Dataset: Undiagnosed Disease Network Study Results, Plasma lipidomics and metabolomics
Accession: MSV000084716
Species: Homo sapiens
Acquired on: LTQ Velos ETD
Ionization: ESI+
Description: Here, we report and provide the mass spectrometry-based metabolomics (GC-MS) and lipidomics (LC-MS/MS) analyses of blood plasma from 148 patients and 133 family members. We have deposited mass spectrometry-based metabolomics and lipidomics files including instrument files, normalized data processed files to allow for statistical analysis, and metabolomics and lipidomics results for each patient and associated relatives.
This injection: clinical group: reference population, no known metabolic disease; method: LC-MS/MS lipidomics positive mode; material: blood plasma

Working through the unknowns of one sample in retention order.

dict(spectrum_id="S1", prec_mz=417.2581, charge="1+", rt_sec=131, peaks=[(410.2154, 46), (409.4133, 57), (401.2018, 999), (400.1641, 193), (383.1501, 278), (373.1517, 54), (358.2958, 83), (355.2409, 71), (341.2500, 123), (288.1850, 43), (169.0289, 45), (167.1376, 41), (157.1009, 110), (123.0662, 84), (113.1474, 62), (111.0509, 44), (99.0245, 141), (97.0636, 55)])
Small ions: 157.1009 C12H13+, 123.0662 C5H7N4+.

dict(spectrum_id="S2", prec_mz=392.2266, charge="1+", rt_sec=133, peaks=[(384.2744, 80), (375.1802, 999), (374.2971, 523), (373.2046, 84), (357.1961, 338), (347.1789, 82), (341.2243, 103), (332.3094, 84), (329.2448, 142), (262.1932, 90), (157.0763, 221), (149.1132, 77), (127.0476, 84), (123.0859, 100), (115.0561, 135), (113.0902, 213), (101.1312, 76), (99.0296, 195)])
Ion formula probably C18H34NO8+. This scan alone may not settle the call. Much of the strong signal is not assigned to this ion.

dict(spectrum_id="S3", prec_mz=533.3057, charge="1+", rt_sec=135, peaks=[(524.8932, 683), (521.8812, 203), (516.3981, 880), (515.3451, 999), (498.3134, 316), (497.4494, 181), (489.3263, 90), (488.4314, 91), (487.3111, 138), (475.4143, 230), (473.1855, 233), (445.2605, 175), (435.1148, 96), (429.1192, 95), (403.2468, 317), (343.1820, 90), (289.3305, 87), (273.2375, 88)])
Ion formula probably C28H46NaO8+. This scan alone may not settle the call. Much of the strong signal is not assigned to this ion.

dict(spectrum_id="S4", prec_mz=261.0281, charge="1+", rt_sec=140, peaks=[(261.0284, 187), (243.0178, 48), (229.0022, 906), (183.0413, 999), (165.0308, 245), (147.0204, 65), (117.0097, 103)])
Reads as metal adduct ion.

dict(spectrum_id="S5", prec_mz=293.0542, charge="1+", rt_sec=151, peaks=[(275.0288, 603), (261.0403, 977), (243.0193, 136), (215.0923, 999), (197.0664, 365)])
Reads as inorganic or metal-containing ion. This scan alone may not settle the call.

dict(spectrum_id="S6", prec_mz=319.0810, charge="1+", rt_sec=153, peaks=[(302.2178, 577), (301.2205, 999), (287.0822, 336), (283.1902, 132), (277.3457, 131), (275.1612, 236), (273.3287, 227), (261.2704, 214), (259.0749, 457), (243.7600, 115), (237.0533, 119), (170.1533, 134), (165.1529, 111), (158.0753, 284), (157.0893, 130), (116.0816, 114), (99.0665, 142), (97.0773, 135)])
Small ions: 116.0816 C4H10N3O+, 99.0665 C3H7N4+.

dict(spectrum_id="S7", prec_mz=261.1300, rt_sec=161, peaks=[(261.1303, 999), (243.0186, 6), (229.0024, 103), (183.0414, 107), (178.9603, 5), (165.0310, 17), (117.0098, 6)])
The ion is C10H22NaO6+. Another ion of the same compound would help confirm this.

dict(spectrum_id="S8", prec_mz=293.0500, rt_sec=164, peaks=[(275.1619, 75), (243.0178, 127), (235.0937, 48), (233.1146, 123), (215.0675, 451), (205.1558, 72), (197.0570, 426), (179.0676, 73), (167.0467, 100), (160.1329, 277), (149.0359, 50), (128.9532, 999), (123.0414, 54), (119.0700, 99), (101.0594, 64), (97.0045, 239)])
Small ions: 119.0700 C5H11O3+, 101.0594 C5H9O2+.
